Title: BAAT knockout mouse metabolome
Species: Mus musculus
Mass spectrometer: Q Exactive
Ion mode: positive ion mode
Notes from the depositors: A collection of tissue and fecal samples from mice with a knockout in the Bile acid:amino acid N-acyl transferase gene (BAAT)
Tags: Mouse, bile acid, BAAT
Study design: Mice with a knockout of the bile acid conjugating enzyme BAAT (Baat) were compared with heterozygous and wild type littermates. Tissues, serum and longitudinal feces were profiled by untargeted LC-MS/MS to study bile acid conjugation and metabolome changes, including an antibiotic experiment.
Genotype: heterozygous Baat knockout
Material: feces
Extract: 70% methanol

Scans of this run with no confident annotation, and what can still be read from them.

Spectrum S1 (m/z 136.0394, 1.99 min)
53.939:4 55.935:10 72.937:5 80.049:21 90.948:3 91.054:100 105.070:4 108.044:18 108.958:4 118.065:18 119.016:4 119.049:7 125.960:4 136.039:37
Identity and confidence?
Ion formula C7H6NO2+; adduct and structure open.

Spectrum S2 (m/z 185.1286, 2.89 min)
69.070:2 70.065:2 98.060:20[C5H8NO+] 100.076:6[C5H10NO+] 116.972:7 117.980:6 125.107:16[C7H13N2+] 126.091:100[C7H12NO+] 143.118:9[C7H15N2O+] 185.128:15[precursor]
Annotation?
[M+H]+ of C9H16N2O2, probably N-[3-(2-oxopyrrolidin-1-yl)propyl]acetamide, CC(=O)NCCCN1CCCC1=O. Likely class: Pyrrolidines. Estimated probability 0.77.
Possible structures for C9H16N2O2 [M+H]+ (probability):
- N-[3-(2-oxopyrrolidin-1-yl)propyl]acetamide, CC(=O)NCCCN1CCCC1=O 0.77
- other 0.23

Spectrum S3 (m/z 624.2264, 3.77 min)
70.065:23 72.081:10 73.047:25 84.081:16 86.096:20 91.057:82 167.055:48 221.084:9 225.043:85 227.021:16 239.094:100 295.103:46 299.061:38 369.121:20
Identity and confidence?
Likely siloxane background ion. Estimated probability 0.95.

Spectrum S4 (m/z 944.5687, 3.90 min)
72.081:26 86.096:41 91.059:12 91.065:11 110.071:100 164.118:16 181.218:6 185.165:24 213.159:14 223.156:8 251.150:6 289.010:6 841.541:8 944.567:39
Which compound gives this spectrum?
By mass alone: 164.118 C9H14N3+, 110.071 C5H8N3+, 86.096 C5H12N+, 72.081 C4H10N+.

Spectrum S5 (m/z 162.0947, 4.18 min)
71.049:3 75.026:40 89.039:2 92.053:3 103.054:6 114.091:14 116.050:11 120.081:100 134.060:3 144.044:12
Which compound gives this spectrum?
Precursor loses CH4S to 114.091. By mass alone: 114.091 C6H12NO+.

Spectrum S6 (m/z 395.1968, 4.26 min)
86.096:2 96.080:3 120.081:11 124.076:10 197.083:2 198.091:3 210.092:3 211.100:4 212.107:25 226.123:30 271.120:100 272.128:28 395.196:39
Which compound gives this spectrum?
Tentative formulas, best first: C23H27N2O4+, score 0.88. If right, neutral C23H26N2O4, [M+H]+. If C23H27N2O4+: fragment formulas: 272.128 C16H18NO3+, 226.123 C15H16NO+, 212.107 C14H14NO+, 124.076 C7H10NO+, 120.081 C8H10N+.

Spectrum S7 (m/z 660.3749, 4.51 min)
56.050:10[C3H6N+] 61.011:7[C2H5S+] 86.096:100[C5H12N+] 87.055:8[C3H7N2O+] 91.063:8 104.053:22[C4H10NS+] 127.050:9[C5H7N2O2+] 153.066:8[C7H9N2O2+] 172.072:10[C6H10N3O3+] 199.180:17[C11H23N2O+] 210.087:7[C9H12N3O3+] 398.239:7[C18H32N5O5+] 529.282:10 660.369:13[precursor]
Best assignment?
C29H54N7O8S+; most likely C29H53N7O8S as [M+H]+. No structure assigned. Likely class: Carboxylic acids and derivatives. Estimated probability 0.76.
Possible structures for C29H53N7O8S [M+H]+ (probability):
- CCC(C)C(N)C(=O)NC(C(=O)NC(CC(C)C)C(=O)NCC(=O)NC(CC(N)=O)C(=O)NC(CCSC)C(=O)O)C(C)CC (in silico) 0.12
- CCC(C)C(N)C(=O)NC(CCSC)C(=O)NCC(=O)NC(CC(N)=O)C(=O)NC(C(=O)NC(C(=O)O)C(C)CC)C(C)CC (in silico) 0.05
- other 0.83

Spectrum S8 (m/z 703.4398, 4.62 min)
70.065:10[C4H8N+] 72.081:46[C4H10N+] 86.096:100[C5H12N+] 91.064:8 116.070:22[C5H10NO2+] 136.076:28[C8H10NO+] 199.180:28[C11H23N2O+] 227.176:28[C12H23N2O2+] 263.140:8 279.133:14[C14H19N2O4+] 326.244:18[C17H32N3O3+] 425.313:10[C22H41N4O4+] 489.306:11[C26H41N4O5+] 588.377:7
What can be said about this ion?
C36H59N6O8+; most likely C36H58N6O8 as [M+H]+. No structure assigned. Likely class: Carboxylic acids and derivatives. Estimated probability 0.89.
Possible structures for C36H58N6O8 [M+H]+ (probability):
- CC(C)CC(N)C(=O)NC(CC(C)C)C(=O)NC(C(=O)NC(C(=O)NC(Cc1ccc(O)cc1)C(=O)N1CCCC1C(=O)O)C(C)C)C(C)C (in silico) 0.14
- other 0.86

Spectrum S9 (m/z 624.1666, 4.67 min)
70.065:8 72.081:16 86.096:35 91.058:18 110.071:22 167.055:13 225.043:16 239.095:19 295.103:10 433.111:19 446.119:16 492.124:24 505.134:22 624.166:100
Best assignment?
Precursor loses C5H8O4 to 492.124. By mass alone: 110.071 C5H8N3+, 86.096 C5H12N+, 72.081 C4H10N+, 70.065 C4H8N+.

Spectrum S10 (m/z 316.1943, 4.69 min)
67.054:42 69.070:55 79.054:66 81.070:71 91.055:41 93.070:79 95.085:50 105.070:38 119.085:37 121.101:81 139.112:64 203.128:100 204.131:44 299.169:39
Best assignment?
By mass alone: 139.112 C9H15O+, 121.101 C9H13+, 105.070 C8H9+, 95.085 C7H11+, 93.070 C7H9+, 91.055 C7H7+, 81.070 C6H9+, 79.054 C6H7+, 69.070 C5H9+, 67.054 C5H7+.

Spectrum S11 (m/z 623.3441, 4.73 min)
86.096:14[C5H12N+] 211.123:11[C14H15N2+] 299.139:18[C17H19N2O3+] 301.155:9[C17H21N2O3+] 335.198:10[C18H27N2O4+] 343.164:15[C19H23N2O4+] 344.174:16[C19H24N2O4+•] 348.206:15[C22H26N3O+] 394.213:9[C23H28N3O3+] 438.202:10[C24H28N3O5+] 466.233:100[C26H32N3O5+] 467.241:17 468.250:11 591.317:85[C33H43N4O6+]
Annotation?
Best ion formula, uncertain: C34H47N4O7+. Estimated probability 0.72.

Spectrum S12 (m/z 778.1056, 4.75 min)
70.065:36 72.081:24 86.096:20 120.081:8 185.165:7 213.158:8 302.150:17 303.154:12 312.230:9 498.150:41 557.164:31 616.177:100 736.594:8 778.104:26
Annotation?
By mass alone: 120.081 C8H10N+, 86.096 C5H12N+, 72.081 C4H10N+, 70.065 C4H8N+.

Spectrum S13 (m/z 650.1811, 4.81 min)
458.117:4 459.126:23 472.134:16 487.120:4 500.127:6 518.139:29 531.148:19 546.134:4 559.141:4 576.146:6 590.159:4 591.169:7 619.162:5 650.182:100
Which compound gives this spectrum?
Precursor loses C2H4O2 to 590.159, C5H8O4 to 518.139.

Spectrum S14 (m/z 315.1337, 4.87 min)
69.070:37[C5H9+] 79.054:15[C6H7+] 81.070:25[C6H9+] 93.070:28[C7H9+] 97.065:13[C6H9O+] 97.101:19[C7H13+] 121.101:57[C9H13+] 139.112:65[C9H15O+] 203.128:100 227.118:30[C14H15N2O+] 255.113:17[C15H15N2O2+] 259.190:44 287.139:20[C16H19N2O3+] 297.123:14[C17H17N2O3+]
Identity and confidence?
Best ion formula, uncertain: C17H19N2O4+. This ion alone may not settle the call. Estimated probability 0.64.

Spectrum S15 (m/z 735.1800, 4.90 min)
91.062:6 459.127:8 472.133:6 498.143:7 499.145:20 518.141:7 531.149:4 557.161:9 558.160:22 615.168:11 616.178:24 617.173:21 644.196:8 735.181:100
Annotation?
Unknown.

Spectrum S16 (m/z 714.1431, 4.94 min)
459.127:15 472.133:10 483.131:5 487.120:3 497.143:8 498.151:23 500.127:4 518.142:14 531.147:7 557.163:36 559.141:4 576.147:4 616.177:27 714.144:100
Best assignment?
No confident match or formula.

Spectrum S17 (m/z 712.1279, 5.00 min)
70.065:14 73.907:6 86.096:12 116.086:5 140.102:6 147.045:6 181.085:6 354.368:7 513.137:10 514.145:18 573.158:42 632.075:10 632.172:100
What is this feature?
Precursor loses SO3 to 632.172. By mass alone: 86.096 C5H12N+, 70.065 C4H8N+.

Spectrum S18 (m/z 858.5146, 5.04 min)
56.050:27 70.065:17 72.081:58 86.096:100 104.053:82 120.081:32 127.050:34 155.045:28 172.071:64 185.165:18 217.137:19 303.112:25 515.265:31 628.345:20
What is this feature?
By mass alone: 172.071 C6H10N3O3+, 155.045 C6H7N2O3+, 127.050 C5H7N2O2+, 120.081 C8H10N+, 86.096 C5H12N+, 72.081 C4H10N+, 70.065 C4H8N+, 56.050 C3H6N+.

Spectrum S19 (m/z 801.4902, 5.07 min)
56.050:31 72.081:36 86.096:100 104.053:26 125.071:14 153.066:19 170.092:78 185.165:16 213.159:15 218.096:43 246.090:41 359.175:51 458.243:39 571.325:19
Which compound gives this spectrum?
By mass alone: 170.092 C7H12N3O2+, 153.066 C7H9N2O2+, 125.071 C6H9N2O+, 86.096 C5H12N+, 72.081 C4H10N+, 56.050 C3H6N+.

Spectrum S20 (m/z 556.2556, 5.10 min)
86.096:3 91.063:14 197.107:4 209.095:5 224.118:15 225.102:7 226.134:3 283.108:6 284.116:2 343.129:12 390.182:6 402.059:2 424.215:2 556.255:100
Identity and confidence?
By mass alone: 86.096 C5H12N+.

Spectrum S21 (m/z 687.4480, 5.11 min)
56.050:11[C3H6N+] 72.081:64[C4H10N+] 86.096:77[C5H12N+] 104.053:39[C4H10NS+] 172.115:51[C9H18NS+] 185.164:25[C10H21N2O+] 213.159:24[C11H21N2O2+] 217.137:100[C10H21N2OS+] 231.169:9[C11H23N2O3+] 245.132:58 344.200:67 443.265:10[C16H39N6O6S+] 457.281:39 556.353:14[C27H50N5O5S+]
Annotation?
Best ion formula, uncertain: C33H63N6O7S+. Estimated probability 0.56.

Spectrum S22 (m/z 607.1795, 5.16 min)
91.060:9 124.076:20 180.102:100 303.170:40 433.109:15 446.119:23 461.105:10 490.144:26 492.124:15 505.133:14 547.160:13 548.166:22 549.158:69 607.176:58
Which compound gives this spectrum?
By mass alone: 124.076 C7H10NO+.

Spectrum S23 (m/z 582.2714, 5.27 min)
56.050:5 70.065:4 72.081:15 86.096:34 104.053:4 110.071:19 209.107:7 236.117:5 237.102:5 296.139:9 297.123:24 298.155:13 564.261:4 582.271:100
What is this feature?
Precursor loses H2O to 564.261. By mass alone: 110.071 C5H8N3+, 86.096 C5H12N+, 72.081 C4H10N+, 70.065 C4H8N+, 56.050 C3H6N+. Tentative formulas, best first: C33H36N5O5+, score 0.39.

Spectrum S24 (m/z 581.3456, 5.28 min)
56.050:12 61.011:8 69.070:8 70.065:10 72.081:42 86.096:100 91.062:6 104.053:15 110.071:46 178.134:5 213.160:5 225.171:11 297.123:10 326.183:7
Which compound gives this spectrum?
By mass alone: 110.071 C5H8N3+, 86.096 C5H12N+, 72.081 C4H10N+, 70.065 C4H8N+, 69.070 C5H9+, 56.050 C3H6N+.

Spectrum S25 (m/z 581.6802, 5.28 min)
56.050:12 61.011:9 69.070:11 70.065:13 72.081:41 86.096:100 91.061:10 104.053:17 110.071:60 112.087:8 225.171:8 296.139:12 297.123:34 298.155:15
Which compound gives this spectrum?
By mass alone: 112.087 C5H10N3+, 110.071 C5H8N3+, 86.096 C5H12N+, 72.081 C4H10N+, 70.065 C4H8N+, 69.070 C5H9+, 56.050 C3H6N+.

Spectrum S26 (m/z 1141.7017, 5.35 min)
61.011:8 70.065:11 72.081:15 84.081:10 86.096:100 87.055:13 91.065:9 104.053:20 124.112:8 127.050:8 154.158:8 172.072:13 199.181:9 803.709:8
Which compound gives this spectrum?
By mass alone: 172.072 C6H10N3O3+, 127.050 C5H7N2O2+, 124.112 C8H14N+, 87.055 C3H7N2O+, 86.096 C5H12N+, 84.081 C5H10N+, 72.081 C4H10N+, 70.065 C4H8N+.

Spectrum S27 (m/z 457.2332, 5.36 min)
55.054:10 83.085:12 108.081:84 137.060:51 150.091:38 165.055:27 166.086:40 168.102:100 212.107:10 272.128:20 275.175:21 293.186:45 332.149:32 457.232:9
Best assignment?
Tentative formulas, best first: C25H33N2O6+, score 0.65. If C25H33N2O6+: assigned ions: 332.149 C18H22NO5+, 293.186 C16H25N2O3+, 275.175 C16H23N2O2+, 272.128 C16H18NO3+, 212.107 C14H14NO+, 168.102 C9H14NO2+, 166.086 C9H12NO2+, 165.055 C9H9O3+, 150.091 C9H12NO+, 137.060 C8H9O2+, 108.081 C7H10N+, 83.085 C6H11+, 55.054 C4H7+.

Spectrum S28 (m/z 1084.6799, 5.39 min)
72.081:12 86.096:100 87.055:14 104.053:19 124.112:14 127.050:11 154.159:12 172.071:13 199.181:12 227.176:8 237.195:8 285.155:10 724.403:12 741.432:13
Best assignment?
By mass alone: 172.071 C6H10N3O3+, 154.159 C10H20N+, 127.050 C5H7N2O2+, 124.112 C8H14N+, 87.055 C3H7N2O+, 86.096 C5H12N+, 72.081 C4H10N+.

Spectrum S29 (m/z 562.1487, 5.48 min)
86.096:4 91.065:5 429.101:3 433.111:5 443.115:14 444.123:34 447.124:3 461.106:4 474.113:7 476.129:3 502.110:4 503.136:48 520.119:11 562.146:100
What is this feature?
By mass alone: 86.096 C5H12N+. Tentative formulas, best first: C25H28N3O10S+, score 0.10.
